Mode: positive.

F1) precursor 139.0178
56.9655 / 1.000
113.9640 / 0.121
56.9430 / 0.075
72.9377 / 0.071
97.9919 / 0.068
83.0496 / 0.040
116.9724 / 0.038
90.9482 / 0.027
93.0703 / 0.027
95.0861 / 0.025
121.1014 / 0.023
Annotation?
Likely inorganic or metal-containing ion. Confidence 0.80. Observed at 923 s.

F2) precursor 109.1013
109.1015 / 1.000 <precursor>
67.0549 / 0.926 <C5H7+ (loss of C3H6)>
81.0704 / 0.313 <C6H9+ (loss of C2H4)>
87.0046 / 0.210
86.0069 / 0.169
55.0549 / 0.112 <C4H7+ (loss of C4H6)>
79.0548 / 0.079 <C6H7+ (loss of C2H6)>
74.9981 / 0.072
67.9355 / 0.056
77.9992 / 0.055
107.0858 / 0.052
77.0017 / 0.049
69.0705 / 0.041 <C5H9+ (loss of C3H4)>
65.9930 / 0.034
65.0393 / 0.027
84.0034 / 0.027
91.0548 / 0.024
94.0417 / 0.021
Best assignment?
Ion formula C8H13+; adduct and structure open. A better scan would help confirm this. Confidence 0.94. Observed at 917 s.

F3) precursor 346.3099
328.2997 / 1.000
81.0704 / 0.493 <C6H9+>
346.3098 / 0.360 <precursor>
69.0705 / 0.279 <C5H9+>
124.1123 / 0.239 <C8H14N+>
122.0966 / 0.185 <C8H12N+>
212.2374 / 0.149 <C14H30N+>
70.0657 / 0.142 <C4H8N+>
95.0859 / 0.128 <C7H11+>
58.0658 / 0.112 <C3H8N+>
150.1279 / 0.111 <C10H16N+>
192.1751 / 0.105 <C13H22N+>
107.0858 / 0.085 <C8H11+>
161.1325 / 0.078 <C12H17+>
121.1013 / 0.076 <C9H13+>
133.0652 / 0.073 <C9H9O+>
137.1323 / 0.072 <C10H17+>
135.1167 / 0.071 <C10H15+>
Annotation?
Likely formula C23H39NO ([M+H]+, ion C23H40NO+). Confidence 0.90. Observed at 884 s.

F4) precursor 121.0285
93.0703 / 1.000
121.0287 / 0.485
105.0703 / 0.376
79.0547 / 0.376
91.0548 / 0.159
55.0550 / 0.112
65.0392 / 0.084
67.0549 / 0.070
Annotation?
Ion formula C7H5O2+; adduct and structure open. Some main peaks are unassigned, so the spectrum may be mixed. Observed at 885 s.

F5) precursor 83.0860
55.0550 / 1.000 <C4H7+ (loss of C2H4)>
83.0861 / 0.072 <precursor>
60.9583 / 0.062
53.0029 / 0.039
53.0393 / 0.036
What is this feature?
Ion formula probably C6H11+. Confidence 0.70. Observed at 946 s.

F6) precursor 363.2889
81.0704 / 1.000 <C6H9+>
67.0549 / 0.818 <C5H7+>
95.0860 / 0.792 <C7H11+>
93.0703 / 0.718 <C7H9+>
69.0706 / 0.415 <C5H9+>
109.1015 / 0.374 <C8H13+>
107.0858 / 0.360 <C8H11+>
79.0548 / 0.332 <C6H7+>
363.2907 / 0.300 <precursor>
57.0342 / 0.293 <C3H5O+>
55.0550 / 0.277 <C4H7+>
91.0547 / 0.188 <C7H7+>
121.1014 / 0.176 <C9H13+>
83.0860 / 0.167 <C6H11+>
133.1014 / 0.140 <C10H13+>
105.0702 / 0.136 <C8H9+>
131.0859 / 0.132 <C10H11+>
135.1170 / 0.113 <C10H15+>
Identity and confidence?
Likely formula C23H40O4 ([M+H-H2O]+, ion C23H39O3+). Confidence 0.76. Observed at 934 s.

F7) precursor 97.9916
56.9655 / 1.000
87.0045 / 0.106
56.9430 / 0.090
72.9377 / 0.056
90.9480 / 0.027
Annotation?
Likely inorganic or metal-containing ion. Confidence 0.80. Observed at 904 s.

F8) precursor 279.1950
279.1953 / 1.000 <precursor>
57.0707 / 0.181 <C4H9+>
223.1326 / 0.113 <C13H19O3+ (loss of C4H8)>
191.1070 / 0.067 <C12H15O2+ (loss of C5H12O)>
149.0962 / 0.047 <C10H13O+>
69.0705 / 0.045 <C5H9+>
163.1123 / 0.028 <C11H15O+>
205.1587 / 0.026 <C14H21O+ (loss of C3H6O2)>
80.9488 / 0.022
81.0701 / 0.019 <C6H9+>
107.0864 / 0.016 <C8H11+>
61.0919 / 0.013
61.9076 / 0.013
Best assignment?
Ion formula probably C17H27O3+. Confidence 0.78. Observed at 915 s.

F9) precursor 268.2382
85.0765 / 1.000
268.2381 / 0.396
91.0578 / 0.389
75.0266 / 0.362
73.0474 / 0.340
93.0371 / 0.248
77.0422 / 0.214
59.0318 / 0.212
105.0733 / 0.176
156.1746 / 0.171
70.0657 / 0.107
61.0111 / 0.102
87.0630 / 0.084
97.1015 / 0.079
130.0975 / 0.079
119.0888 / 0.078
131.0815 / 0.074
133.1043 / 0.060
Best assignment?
Low-mass fragments fit 156.1746 C10H22N+, 130.0975 C5H12N3O+, 97.1015 C7H13+, 85.0765 C4H9N2+, 70.0657 C4H8N+. Observed at 935 s.

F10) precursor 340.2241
340.2246 / 1.000 <precursor>
323.3136 / 0.312
72.0814 / 0.109 <C4H10N+>
83.0862 / 0.052 <C6H11+>
67.0549 / 0.048 <C5H7+>
92.0311 / 0.043
69.0704 / 0.043 <C5H9+>
109.1012 / 0.043 <C8H13+>
95.0854 / 0.035 <C7H11+>
71.0861 / 0.032 <C5H11+>
71.0498 / 0.030 <C4H7O+>
57.0706 / 0.027 <C4H9+>
139.0031 / 0.027
Annotation?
Ion formula C20H31NNaO2+; adduct and structure open. This ion alone may not settle the call. Confidence 0.98. Observed at 933 s.

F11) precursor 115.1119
55.0550 / 1.000 <C4H7+ (loss of C3H8O)>
59.0499 / 0.719 <C3H7O+ (loss of C4H8)>
72.9377 / 0.404
73.9383 / 0.285
74.9382 / 0.153
69.0706 / 0.135 <C5H9+ (loss of C2H6O)>
90.9482 / 0.122
55.9352 / 0.108
71.0297 / 0.102
74.9315 / 0.089
73.0655 / 0.086 <C4H9O+ (loss of C3H6)>
91.9488 / 0.082
72.0284 / 0.066
97.1015 / 0.064 <C7H13+ (loss of H2O)>
115.1122 / 0.062 <precursor>
74.0469 / 0.056
97.9541 / 0.047
92.9482 / 0.046
What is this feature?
Likely formula C7H14O ([M+H]+, ion C7H15O+). Confidence 0.84. Observed at 888 s.
Possible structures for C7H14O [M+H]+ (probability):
5-Methyl-2-hexanone, CC(=O)CCC(C)C (0.20)
Heptanal, CCCCCCC=O (0.09)
4-methyl-2-hexanone, CCC(C)CC(C)=O (0.06)
3-Heptanone, CCCCC(=O)CC (0.05)
5-Methylhexan-3-one, CCC(=O)CC(C)C (0.03)
something else (0.57)

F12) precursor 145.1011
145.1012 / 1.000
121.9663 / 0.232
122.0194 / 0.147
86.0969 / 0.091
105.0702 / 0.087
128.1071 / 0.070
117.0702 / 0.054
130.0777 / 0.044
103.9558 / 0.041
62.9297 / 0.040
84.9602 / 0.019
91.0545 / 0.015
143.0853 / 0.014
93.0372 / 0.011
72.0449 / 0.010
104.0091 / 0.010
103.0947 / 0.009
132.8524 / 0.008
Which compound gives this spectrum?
Neutral losses: C2H4 to 117.0702. Low-mass fragments fit 117.0702 C9H9+, 105.0702 C8H9+, 91.0545 C7H7+. Observed at 898 s.

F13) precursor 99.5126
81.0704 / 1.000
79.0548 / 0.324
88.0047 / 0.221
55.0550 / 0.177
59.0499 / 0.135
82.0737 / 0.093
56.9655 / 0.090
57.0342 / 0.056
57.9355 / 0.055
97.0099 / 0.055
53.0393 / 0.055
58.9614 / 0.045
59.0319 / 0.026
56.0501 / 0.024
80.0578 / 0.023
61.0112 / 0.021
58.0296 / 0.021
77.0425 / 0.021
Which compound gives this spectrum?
No confident match or formula. Observed at 897 s.

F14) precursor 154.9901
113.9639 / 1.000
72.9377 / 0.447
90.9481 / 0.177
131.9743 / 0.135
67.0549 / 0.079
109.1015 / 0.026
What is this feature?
Likely inorganic or metal-containing ion. Confidence 0.80. Observed at 912 s.

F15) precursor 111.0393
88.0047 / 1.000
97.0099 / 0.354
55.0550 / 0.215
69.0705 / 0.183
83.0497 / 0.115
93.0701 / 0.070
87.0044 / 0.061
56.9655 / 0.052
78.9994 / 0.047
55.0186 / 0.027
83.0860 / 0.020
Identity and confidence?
No annotation. Observed at 916 s.

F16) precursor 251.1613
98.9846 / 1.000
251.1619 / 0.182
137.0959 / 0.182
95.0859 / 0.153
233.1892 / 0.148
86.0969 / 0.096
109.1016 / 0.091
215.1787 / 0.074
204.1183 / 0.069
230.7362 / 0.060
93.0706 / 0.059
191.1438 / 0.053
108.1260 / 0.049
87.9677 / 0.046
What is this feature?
Low-mass fragments fit 109.1016 C8H13+, 95.0859 C7H11+, 86.0969 C5H12N+. Observed at 900 s.

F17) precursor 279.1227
251.0916 / 1.000 <C13H15O5+ (loss of C2H4)>
167.0554 / 0.983
149.0449 / 0.979 <C5H9O5+>
103.0545 / 0.938 <C8H7+>
279.1227 / 0.758 <precursor>
131.0858 / 0.215 <C10H11+>
137.0957 / 0.146 <C9H13O+>
109.1012 / 0.054 <C8H13+>
121.1011 / 0.048 <C9H13+>
69.0703 / 0.046 <C5H9+>
81.0703 / 0.045 <C6H9+>
95.0856 / 0.040 <C7H11+>
205.1049 / 0.039
169.0344 / 0.036
261.2228 / 0.036
149.1325 / 0.034
151.1109 / 0.032
250.9940 / 0.030
What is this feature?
Ion formula probably C15H19O5+. Confidence 0.62. Observed at 927 s.

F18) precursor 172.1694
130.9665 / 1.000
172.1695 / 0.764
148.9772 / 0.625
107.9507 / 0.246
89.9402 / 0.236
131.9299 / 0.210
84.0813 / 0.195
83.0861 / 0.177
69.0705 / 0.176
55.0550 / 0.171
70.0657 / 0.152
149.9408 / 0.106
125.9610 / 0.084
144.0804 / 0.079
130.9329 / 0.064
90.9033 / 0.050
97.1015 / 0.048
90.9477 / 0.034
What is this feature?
Likely formula C10H21NO ([M+H]+, ion C10H22NO+). Some main peaks are unassigned, so the spectrum may be mixed. Observed at 934 s.

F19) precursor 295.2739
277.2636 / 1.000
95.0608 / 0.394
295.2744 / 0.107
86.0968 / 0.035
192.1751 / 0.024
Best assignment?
Likely formula C18H34N2O ([M+H]+, ion C18H35N2O+). Observed at 891 s.

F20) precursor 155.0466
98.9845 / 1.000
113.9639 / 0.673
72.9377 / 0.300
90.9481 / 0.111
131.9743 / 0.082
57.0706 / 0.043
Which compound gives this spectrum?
Likely Diethyl hydrogen phosphate, CCOP(=O)(O)OCC (C4H11O4P, [M+H]+). Some main peaks are unassigned, so the spectrum may be mixed. Observed at 932 s.

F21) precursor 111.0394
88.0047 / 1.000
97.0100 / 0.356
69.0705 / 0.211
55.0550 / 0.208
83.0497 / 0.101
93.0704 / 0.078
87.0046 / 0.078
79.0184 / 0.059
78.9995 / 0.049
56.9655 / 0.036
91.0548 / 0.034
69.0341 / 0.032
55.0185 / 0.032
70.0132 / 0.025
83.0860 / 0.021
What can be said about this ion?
Unknown. Observed at 892 s.

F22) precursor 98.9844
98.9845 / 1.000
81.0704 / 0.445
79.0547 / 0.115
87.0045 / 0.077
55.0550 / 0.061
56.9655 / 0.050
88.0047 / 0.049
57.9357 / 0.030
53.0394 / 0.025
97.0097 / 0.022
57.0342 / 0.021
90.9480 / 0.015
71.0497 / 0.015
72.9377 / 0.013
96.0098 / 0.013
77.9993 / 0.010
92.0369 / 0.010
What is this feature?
Ion formula probably H4O4P+. Possibly formed in the source. Observed at 922 s.

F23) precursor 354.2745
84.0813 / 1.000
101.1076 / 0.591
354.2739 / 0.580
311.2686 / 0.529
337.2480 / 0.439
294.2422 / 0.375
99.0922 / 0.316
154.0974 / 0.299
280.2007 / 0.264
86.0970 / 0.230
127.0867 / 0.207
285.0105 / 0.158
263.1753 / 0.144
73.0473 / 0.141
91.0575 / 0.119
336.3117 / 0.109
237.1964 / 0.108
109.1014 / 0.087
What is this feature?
Low-mass fragments fit 127.0867 C6H11N2O+, 109.1014 C8H13+, 101.1076 C5H13N2+, 99.0922 C5H11N2+, 86.0970 C5H12N+, 84.0813 C5H10N+. Observed at 943 s.

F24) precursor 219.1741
219.1743 / 1.000 <precursor>
119.0856 / 0.163 <C9H11+>
203.1426 / 0.111
133.1012 / 0.020 <C10H13+ (loss of C5H10O)>
121.1006 / 0.012 <C9H13+ (loss of C6H10O)>
172.9526 / 0.011
161.1325 / 0.011 <C12H17+ (loss of C3H6O)>
107.0856 / 0.011 <C8H11+>
135.1160 / 0.011
214.9201 / 0.010
55.0549 / 0.010 <C4H7+>
57.0706 / 0.009 <C4H9+>
80.8843 / 0.009
67.0620 / 0.008
50.9205 / 0.007
What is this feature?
Ion formula probably C15H23O+. The call may need more than this one scan. Confidence 0.84. Observed at 930 s.

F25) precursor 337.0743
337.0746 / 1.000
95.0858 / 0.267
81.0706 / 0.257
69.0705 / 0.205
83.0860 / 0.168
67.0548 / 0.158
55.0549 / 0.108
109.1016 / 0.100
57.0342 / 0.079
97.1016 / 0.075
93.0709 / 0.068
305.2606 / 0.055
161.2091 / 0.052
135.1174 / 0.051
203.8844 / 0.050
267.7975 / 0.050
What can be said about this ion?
Low-mass fragments fit 135.1174 C10H15+, 109.1016 C8H13+, 97.1016 C7H13+, 95.0858 C7H11+, 83.0860 C6H11+, 81.0706 C6H9+, 69.0705 C5H9+, 67.0548 C5H7+, 57.0342 C3H5O+. Tentative formulas, best first: C10H18NaO11+ (score 0.13, explains 69%); C16H17O6S+ (score 0.13, explains 69%). Observed at 883 s.

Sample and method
Species: Caenorhabditis elegans
MS platform: Q Exactive HF
Method: MS2 acquisition: top5
Genotype: wild type (N2)
Material: spent medium (exo-metabolome)
Title: Modular metabolite assembly in C. elegans depends on carboxylesterases and formation of lysosome-related organelles
